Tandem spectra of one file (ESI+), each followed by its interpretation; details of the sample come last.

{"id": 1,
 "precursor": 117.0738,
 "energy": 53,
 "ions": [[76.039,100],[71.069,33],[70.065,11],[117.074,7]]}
Tentatively Proline, O=C(O)C1CCCN1 (C5H9NO2, [M+H]+). The selected precursor is its M+1 isotope peak. It comes off at 858 s.

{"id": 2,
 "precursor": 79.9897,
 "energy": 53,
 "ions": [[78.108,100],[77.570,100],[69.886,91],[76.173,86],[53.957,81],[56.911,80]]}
Likely inorganic or metal-containing ion. It comes off at 1021 s.

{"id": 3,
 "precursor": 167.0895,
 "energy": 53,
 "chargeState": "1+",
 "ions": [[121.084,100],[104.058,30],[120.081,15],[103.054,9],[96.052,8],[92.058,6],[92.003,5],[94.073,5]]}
Ion formula C9H12NO2+; adduct and structure open. The selected precursor is its M+1 isotope peak. It comes off at 861 s.

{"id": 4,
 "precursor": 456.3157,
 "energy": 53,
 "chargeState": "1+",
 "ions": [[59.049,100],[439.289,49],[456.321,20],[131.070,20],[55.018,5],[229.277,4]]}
Tentative composition C21H46NO9+. It comes off at 76 s.
Fragment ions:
- 55.018: C3H3O+
- 59.049: C3H7O+
- 131.070: C6H11O3+
- 439.289: C21H43O9+ (loss of NH3)
- 456.321: C21H46NO9+ (precursor)
Chance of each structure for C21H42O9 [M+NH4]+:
- CC(O)COC(C)COC(C)COC(C)COC(C)COC(C)COCCC(=O)O, p=0.07
- CCCCOCCOCCOCCOCCOCCOCCOCCC(=O)OCC, p=0.04
- none of these, p=0.89

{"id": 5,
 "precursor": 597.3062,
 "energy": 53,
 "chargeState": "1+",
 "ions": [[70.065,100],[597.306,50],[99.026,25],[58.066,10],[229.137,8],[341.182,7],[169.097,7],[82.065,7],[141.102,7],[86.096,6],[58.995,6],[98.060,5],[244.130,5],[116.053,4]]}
Small ions: 169.097 C8H13N2O2+, 141.102 C7H13N2O+, 98.060 C5H8NO+, 86.096 C5H12N+, 82.065 C5H8N+, 70.065 C4H8N+, 58.066 C3H8N+. Formula candidates: C33H43F2N4O2S+ (94% of fragment height); C27H45N6O7S+ (90% of fragment height). It comes off at 135 s.

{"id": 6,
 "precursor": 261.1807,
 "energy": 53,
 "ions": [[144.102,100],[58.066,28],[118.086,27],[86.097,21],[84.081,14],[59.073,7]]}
Tentative composition C12H25N2O4+. It comes off at 605 s.
Fragment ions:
- 58.066: C3H8N+
- 84.081: C5H10N+ (loss of C7H15NO4)
- 86.097: C5H12N+ (loss of C7H13NO4)
- 118.086: C5H12NO2+ (loss of C7H13NO2)
- 144.102: C7H14NO2+ (loss of C5H11NO2)

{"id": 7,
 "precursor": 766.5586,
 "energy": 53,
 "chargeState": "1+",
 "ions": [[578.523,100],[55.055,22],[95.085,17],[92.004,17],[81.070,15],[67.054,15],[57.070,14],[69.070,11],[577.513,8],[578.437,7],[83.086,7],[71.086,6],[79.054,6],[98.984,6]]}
Ion formula C40H81NO10P+; adduct and structure open. This scan alone may not settle the call. It comes off at 282 s.

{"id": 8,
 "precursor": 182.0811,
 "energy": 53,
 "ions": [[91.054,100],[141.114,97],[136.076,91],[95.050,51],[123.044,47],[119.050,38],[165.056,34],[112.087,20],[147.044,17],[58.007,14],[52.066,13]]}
Likely Tyrosine, NC(Cc1ccc(O)cc1)C(=O)O or a close isomer (C9H11NO3, [M+H]+). Class: Carboxylic acids and derivatives. It comes off at 992 s.
Fragment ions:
- 91.054: C7H7+ (loss of C2H5NO3)
- 95.050: C6H7O+ (loss of C3H5NO2)
- 119.050: C8H7O+ (loss of CH5NO2)
- 123.044: C7H7O2+ (loss of C2H5NO)
- 136.076: C8H10NO+ (loss of CH2O2)
- 147.044: C9H7O2+ (loss of H2O + NH3)
- 165.056: C9H9O3+ (loss of NH3)
Chance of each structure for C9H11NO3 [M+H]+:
- Tyrosine, NC(Cc1ccc(O)cc1)C(=O)O, p=0.44
- none of these, p=0.56

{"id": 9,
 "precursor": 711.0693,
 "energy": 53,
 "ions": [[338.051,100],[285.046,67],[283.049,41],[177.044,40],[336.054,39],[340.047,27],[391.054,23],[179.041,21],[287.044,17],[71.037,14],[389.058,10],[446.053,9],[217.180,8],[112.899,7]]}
Unassigned. It comes off at 563 s.

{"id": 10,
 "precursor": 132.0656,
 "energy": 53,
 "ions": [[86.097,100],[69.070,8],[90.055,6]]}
Ion formula C5H10NO3+; adduct and structure open. Some main peaks are unassigned, so the spectrum may be mixed. The spectrum may be mixed. It comes off at 950 s.

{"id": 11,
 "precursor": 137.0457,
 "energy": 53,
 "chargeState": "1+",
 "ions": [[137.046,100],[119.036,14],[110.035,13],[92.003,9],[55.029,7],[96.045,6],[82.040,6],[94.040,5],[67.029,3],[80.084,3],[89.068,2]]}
Likely Hypoxanthine, Oc1ncnc2nc[nH]c12 (C5H4N4O, [M+H]+). Class: Imidazopyrimidines. It comes off at 742 s.
Fragment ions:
- 55.029: C2H3N2+ (loss of C3H2N2O)
- 67.029: C3H3N2+ (loss of C2H2N2O)
- 82.040: C3H4N3+ (loss of C2HNO)
- 94.040: C4H4N3+ (loss of HNCO)
- 110.035: C4H4N3O+ (loss of HCN)
- 119.036: C5H3N4+ (loss of H2O)
- 137.046: C5H5N4O+ (precursor)
Chance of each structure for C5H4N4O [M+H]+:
- Hypoxanthine, Oc1ncnc2nc[nH]c12, p=0.78
- Allopurinol, Oc1ncnc2n[nH]cc12, p=0.05
- none of these, p=0.17

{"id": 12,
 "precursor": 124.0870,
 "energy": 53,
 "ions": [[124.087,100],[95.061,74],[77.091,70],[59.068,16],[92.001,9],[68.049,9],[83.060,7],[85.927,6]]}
Ion formula C6H10N3+; adduct and structure open. The spectrum may be mixed. It comes off at 979 s.

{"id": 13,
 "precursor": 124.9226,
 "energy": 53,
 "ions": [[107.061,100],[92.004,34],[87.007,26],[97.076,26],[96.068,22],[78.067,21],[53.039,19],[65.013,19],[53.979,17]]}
Unknown. It comes off at 637 s.

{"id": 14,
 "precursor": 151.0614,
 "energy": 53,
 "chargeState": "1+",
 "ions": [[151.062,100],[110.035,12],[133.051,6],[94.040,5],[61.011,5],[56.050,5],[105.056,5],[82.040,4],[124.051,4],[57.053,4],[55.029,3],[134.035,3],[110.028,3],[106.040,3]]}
Ion formula C5H12NO2S+; adduct and structure open. The selected precursor is its M+1 isotope peak. It comes off at 793 s.

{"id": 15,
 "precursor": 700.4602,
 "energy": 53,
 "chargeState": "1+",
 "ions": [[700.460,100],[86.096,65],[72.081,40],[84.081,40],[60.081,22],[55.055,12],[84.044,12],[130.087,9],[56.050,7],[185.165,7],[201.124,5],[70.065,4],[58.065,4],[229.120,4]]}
Small ions: 130.087 C6H12NO2+, 86.096 C5H12N+, 84.081 C5H10N+, 84.044 C4H6NO+, 72.081 C4H10N+, 70.065 C4H8N+, 60.081 C3H10N+, 58.065 C3H8N+, 56.050 C3H6N+, 55.055 C4H7+. It comes off at 781 s.

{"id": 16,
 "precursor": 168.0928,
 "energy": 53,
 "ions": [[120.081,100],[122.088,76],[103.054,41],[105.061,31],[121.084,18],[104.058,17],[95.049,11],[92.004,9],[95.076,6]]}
Likely Phenylalanine, NC(Cc1ccccc1)C(=O)O (C9H11NO2, [M+H]+). Class: Carboxylic acids and derivatives. The selected precursor is its M+2 isotope peak. It comes off at 502 s.

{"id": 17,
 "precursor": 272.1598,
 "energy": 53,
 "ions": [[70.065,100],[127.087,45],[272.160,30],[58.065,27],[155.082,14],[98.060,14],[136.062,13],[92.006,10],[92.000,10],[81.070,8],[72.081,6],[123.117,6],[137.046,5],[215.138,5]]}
Tentatively Gly-Pro-Val, CC(C)C(NC(=O)C1CCCN1C(=O)CN)C(=O)O or a related isomer (C12H21N3O4, [M+H]+). It comes off at 273 s.
Fragment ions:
- 58.065: C3H8N+
- 70.065: C4H8N+
- 72.081: C4H10N+
- 81.070: C6H9+ (loss of C6H13N3O4)
- 98.060: C5H8NO+ (loss of C7H14N2O3)
- 123.117: C9H15+ (loss of C3H7N3O4)
- 127.087: C6H11N2O+ (loss of C6H11NO3)
- 155.082: C7H11N2O2+ (loss of C5H11NO2)
- 272.160: C12H22N3O4+ (precursor)
Chance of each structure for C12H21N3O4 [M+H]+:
- Gly-Pro-Val, CC(C)C(NC(=O)C1CCCN1C(=O)CN)C(=O)O, p=0.53
- none of these, p=0.47

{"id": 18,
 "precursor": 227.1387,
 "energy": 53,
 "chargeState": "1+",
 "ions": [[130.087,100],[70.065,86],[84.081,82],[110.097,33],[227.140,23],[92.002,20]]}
Likely formula C11H18N2O3 ([M+H]+, ion C11H19N2O3+). Class: Carboxylic acids and derivatives. It comes off at 250 s.
Fragment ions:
- 70.065: C4H8N+ (loss of C7H11NO3)
- 84.081: C5H10N+ (loss of C6H9NO3)
- 110.097: C7H12N+ (loss of C4H7NO3)
- 130.087: C6H12NO2+ (loss of C5H7NO)
- 227.140: C11H19N2O3+ (precursor)

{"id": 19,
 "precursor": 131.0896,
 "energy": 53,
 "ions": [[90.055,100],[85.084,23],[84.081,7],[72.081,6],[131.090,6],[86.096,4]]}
Tentatively 2-(prop-1-en-2-ylamino)propanoic acid, C=C(C)NC(C)C(=O)O (C6H11NO2, [M+H]+). Class: Carboxylic acids and derivatives. The selected precursor is its M+1 isotope peak. It comes off at 1018 s.

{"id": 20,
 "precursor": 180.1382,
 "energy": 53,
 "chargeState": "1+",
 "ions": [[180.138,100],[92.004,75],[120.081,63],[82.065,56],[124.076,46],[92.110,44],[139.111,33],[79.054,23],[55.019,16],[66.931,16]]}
Ion formula C11H18NO+; adduct and structure open. It comes off at 62 s.
Fragment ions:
- 79.054: C6H7+ (loss of C5H11NO)
- 82.065: C5H8N+ (loss of C6H10O)
- 120.081: C8H10N+ (loss of C3H8O)
- 124.076: C7H10NO+ (loss of C4H8)
- 139.111: C9H15O+ (loss of C2H3N)
- 180.138: C11H18NO+ (precursor)

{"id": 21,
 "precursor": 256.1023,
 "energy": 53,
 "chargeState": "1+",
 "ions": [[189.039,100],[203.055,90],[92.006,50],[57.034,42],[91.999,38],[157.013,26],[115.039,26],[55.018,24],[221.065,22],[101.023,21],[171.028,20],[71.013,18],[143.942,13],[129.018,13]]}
Likely formula C8H14O8 ([M+NH4]+, ion C8H18NO8+). It comes off at 105 s.
Fragment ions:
- 55.018: C3H3O+
- 57.034: C3H5O+ (loss of C5H13NO7)
- 71.013: C3H3O2+ (loss of C5H15NO6)
- 101.023: C4H5O3+ (loss of C4H13NO5)
- 115.039: C5H7O3+ (loss of C3H11NO5)
- 129.018: C5H5O4+ (loss of C3H13NO4)
- 157.013: C6H5O5+ (loss of C2H13NO3)
- 171.028: C7H7O5+ (loss of CH11NO3)
- 189.039: C7H9O6+ (loss of CH9NO2)
- 203.055: C8H11O6+ (loss of 2 H2O + NH3)
- 221.065: C8H13O7+ (loss of H2O + NH3)

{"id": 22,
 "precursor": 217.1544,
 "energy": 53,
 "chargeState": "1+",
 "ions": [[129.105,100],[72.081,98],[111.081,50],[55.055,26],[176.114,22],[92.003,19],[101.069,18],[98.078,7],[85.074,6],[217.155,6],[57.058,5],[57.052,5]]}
Tentative composition C10H21N2O3+. Class: Carboxylic acids and derivatives. It comes off at 494 s.
Fragment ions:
- 55.055: C4H7+ (loss of C6H14N2O3)
- 72.081: C4H10N+ (loss of C6H11NO3)
- 111.081: C7H11O+ (loss of C3H10N2O2)
- 217.155: C10H21N2O3+ (precursor)
Chance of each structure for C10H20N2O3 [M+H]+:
- Valylvaline, CC(C)C(N)C(=O)NC(C(=O)O)C(C)C, p=0.18
- none of these, p=0.82

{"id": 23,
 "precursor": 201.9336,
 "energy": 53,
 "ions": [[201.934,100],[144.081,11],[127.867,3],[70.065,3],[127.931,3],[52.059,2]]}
No confident match or formula. It comes off at 655 s.

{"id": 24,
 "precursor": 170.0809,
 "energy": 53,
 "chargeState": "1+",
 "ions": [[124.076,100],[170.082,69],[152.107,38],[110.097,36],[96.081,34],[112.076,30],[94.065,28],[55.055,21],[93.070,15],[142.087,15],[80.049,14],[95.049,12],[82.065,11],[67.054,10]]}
Tentative composition C8H12NO3+. It comes off at 177 s.
Fragment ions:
- 55.055: C4H7+ (loss of C4H5NO3)
- 67.054: C5H7+ (loss of C3H5NO3)
- 80.049: C5H6N+ (loss of C3H6O3)
- 82.065: C5H8N+ (loss of C3H4O3)
- 93.070: C7H9+ (loss of CH3NO3)
- 94.065: C6H8N+ (loss of C2H4O3)
- 95.049: C6H7O+ (loss of C2H5NO2)
- 96.081: C6H10N+ (loss of C2H2O3)
- 112.076: C6H10NO+ (loss of C2H2O2)
- 124.076: C7H10NO+ (loss of CH2O2)
- 142.087: C7H12NO2+ (loss of CO)
- 170.082: C8H12NO3+ (precursor)

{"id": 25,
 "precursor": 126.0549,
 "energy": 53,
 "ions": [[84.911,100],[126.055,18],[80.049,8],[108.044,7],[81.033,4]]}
Ion formula C6H8NO2+; adduct and structure open. Some main peaks are unassigned, so the spectrum may be mixed. It comes off at 627 s.

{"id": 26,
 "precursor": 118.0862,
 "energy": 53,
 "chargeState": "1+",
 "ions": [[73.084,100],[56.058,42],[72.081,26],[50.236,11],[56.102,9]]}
Ion formula C5H12NO2+; adduct and structure open. Some main peaks are unassigned, so the spectrum may be mixed. It comes off at 787 s.

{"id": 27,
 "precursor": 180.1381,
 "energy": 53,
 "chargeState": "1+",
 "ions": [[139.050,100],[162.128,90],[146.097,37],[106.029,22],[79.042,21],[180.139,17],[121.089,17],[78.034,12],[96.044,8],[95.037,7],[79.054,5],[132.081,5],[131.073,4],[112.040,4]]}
Ion formula C11H18NO+; adduct and structure open. Class: Pyridines and derivatives. It comes off at 214 s.
Fragment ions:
- 78.034: C5H4N+ (loss of C6H14O)
- 79.042: C5H5N+•
- 79.054: C6H7+ (loss of C5H11NO)
- 96.044: C5H6NO+ (loss of C6H12)
- 121.089: C8H11N+•
- 132.081: C9H10N+ (loss of C2H8O)
- 146.097: C10H12N+ (loss of CH6O)
- 162.128: C11H16N+ (loss of H2O)
- 180.139: C11H18NO+ (precursor)

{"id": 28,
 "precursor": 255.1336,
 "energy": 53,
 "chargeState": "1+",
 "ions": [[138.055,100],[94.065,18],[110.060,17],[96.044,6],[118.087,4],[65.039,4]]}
Formula candidates: C12H19N2O4+ (88% of fragment height). Under C12H19N2O4+: fragments: 138.055 C7H8NO2+, 118.087 C5H12NO2+, 110.060 C6H8NO+, 96.044 C5H6NO+, 94.065 C6H8N+, 65.039 C5H5+. It comes off at 605 s.

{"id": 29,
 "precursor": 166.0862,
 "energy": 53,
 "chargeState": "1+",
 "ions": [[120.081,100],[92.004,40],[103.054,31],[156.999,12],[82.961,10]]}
Likely formula C9H11NO2 ([M+H]+, ion C9H12NO2+). It comes off at 345 s.
Fragment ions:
- 103.054: C8H7+ (loss of CH5NO2)
- 120.081: C8H10N+ (loss of CH2O2)
Chance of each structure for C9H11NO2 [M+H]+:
- Phenylalanine, NC(Cc1ccccc1)C(=O)O, p=0.34
- none of these, p=0.66

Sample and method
Acquired on: Thermo Q Exactive Orbitrap
Study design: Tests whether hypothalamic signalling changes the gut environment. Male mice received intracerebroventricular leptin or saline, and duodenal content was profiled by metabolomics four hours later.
Sample: run type: pooled QC; treatment group: Quality Control; material: Duodenum; chromatography: HILIC; Merck SeQuant ZIC-HILIC (150 x 2.1 mm, 5 µm); sample source: Quality Control
Data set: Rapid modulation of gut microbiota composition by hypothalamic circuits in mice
